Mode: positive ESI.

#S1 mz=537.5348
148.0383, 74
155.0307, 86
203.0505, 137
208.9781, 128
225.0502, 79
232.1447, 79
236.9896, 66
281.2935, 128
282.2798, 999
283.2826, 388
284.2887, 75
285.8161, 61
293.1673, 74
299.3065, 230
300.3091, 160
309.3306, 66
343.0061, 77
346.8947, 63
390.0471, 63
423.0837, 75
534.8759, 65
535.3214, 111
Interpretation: Likely formula C34H68N2O2 ([M+H]+, ion C34H69N2O2+). Elutes at 758 s.
Annotated peaks: m/z 281.2935 C18H37N2+; m/z 282.2798 C18H36NO+; m/z 299.3065 C18H39N2O+
Structure candidates for C34H68N2O2 [M+H]+, most likely first: N-[2-(hexadecanoylamino)ethyl]hexadecanamide, CCCCCCCCCCCCCCCC(=O)NCCNC(=O)CCCCCCCCCCCCCCC: 0.35; 2-hexyl-N-[2-(2-hexyldecanoylamino)ethyl]decanamide, CCCCCCCCC(CCCCCC)C(=O)NCCNC(=O)C(CCCCCC)CCCCCCCC: 0.05; other: 0.60

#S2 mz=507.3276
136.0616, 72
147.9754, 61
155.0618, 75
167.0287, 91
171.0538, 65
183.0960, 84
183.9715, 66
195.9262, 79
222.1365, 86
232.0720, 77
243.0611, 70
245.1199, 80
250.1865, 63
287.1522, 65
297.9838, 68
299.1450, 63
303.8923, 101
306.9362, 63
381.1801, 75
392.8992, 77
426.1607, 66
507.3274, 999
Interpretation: Ion formula probably C27H48NaO7+. This ion alone may not settle the call. Elutes at 574 s.

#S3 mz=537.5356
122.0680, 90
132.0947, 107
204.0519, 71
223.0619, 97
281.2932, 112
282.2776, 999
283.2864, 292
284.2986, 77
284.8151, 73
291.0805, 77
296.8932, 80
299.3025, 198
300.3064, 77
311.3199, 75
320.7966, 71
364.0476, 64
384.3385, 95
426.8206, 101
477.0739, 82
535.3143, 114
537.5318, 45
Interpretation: Likely formula C34H68N2O2 ([M+H]+, ion C34H69N2O2+). This scan alone may not settle the call. Elutes at 772 s.
Annotated peaks: m/z 281.2932 C18H37N2+; m/z 282.2776 C18H36NO+; m/z 537.5318 precursor
Structure candidates for C34H68N2O2 [M+H]+, most likely first: N-[2-(hexadecanoylamino)ethyl]hexadecanamide, CCCCCCCCCCCCCCCC(=O)NCCNC(=O)CCCCCCCCCCCCCCC: 0.28; 2-hexyl-N-[2-(2-hexyldecanoylamino)ethyl]decanamide, CCCCCCCCC(CCCCCC)C(=O)NCCNC(=O)C(CCCCCC)CCCCCCCC: 0.03; other: 0.69

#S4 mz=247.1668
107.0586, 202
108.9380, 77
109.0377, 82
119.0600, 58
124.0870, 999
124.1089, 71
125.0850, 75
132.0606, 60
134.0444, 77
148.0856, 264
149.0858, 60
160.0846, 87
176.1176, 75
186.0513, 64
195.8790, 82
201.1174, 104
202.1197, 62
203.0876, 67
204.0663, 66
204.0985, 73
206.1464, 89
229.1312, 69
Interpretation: Ion formula C12H19N6+; adduct and structure open. This scan alone may not settle the call. Elutes at 754 s.
Annotated peaks: m/z 119.0600 C7H7N2+; m/z 124.0870 C6H10N3+; m/z 148.0856 C8H10N3+ (C4H9N3 lost); m/z 176.1176 C10H14N3+ (C2H5N3 lost)

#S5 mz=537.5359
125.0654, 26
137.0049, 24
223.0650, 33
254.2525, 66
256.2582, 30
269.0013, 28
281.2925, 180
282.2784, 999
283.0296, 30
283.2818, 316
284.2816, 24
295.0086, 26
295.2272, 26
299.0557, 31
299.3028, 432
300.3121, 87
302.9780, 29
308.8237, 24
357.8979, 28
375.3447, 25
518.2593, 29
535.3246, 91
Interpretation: [M+H]+ of C34H68N2O2; a weak lead is N-[2-(hexadecanoylamino)ethyl]hexadecanamide, CCCCCCCCCCCCCCCC(=O)NCCNC(=O)CCCCCCCCCCCCCCC or something close to it. This scan alone may not settle the call. Elutes at 764 s.
Annotated peaks: m/z 282.2784 C18H36NO+
Structure candidates for C34H68N2O2 [M+H]+, most likely first: N-[2-(hexadecanoylamino)ethyl]hexadecanamide, CCCCCCCCCCCCCCCC(=O)NCCNC(=O)CCCCCCCCCCCCCCC: 0.70; other: 0.30

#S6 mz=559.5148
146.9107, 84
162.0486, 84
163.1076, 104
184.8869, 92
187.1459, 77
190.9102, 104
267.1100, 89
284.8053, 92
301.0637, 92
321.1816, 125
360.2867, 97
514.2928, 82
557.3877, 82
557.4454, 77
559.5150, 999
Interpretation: Ion formula C34H68N2NaO2+; adduct and structure open. This ion alone may not settle the call. Elutes at 763 s.

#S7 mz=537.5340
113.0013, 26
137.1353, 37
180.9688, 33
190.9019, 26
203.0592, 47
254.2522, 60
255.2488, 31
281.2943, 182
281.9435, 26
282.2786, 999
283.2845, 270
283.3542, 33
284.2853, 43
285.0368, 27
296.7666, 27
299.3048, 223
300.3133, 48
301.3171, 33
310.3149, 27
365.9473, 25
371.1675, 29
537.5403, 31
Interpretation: [M+H]+ of C34H68N2O2; a weak lead is N-[2-(hexadecanoylamino)ethyl]hexadecanamide, CCCCCCCCCCCCCCCC(=O)NCCNC(=O)CCCCCCCCCCCCCCC or something close to it. Elutes at 763 s.
Annotated peaks: m/z 281.2943 C18H37N2+; m/z 282.2786 C18H36NO+; m/z 299.3048 C18H39N2O+; m/z 537.5403 precursor
Structure candidates for C34H68N2O2 [M+H]+, most likely first: N-[2-(hexadecanoylamino)ethyl]hexadecanamide, CCCCCCCCCCCCCCCC(=O)NCCNC(=O)CCCCCCCCCCCCCCC: 0.65; other: 0.35

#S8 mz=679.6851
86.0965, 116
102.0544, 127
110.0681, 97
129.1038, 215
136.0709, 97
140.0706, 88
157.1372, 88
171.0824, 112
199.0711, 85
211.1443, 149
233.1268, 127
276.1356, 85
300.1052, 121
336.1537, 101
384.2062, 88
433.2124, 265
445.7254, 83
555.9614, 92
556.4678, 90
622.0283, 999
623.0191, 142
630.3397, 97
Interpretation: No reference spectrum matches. Formula: undetermined. Low-mass fragments fit 102.0544 C4H8NO2+, 86.0965 C5H12N+. Elutes at 346 s.

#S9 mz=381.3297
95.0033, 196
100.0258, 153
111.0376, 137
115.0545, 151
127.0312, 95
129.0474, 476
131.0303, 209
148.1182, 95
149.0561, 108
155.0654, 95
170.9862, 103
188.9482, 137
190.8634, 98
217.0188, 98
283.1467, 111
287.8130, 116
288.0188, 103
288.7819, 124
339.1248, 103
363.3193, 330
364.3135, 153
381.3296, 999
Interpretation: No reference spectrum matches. Formula: undetermined. Losses from the precursor: H2O to 363.3193. Low-mass fragments fit 115.0545 C9H7+. Elutes at 607 s.

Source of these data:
Instrument: maXis Impact
Run type: blank
Method: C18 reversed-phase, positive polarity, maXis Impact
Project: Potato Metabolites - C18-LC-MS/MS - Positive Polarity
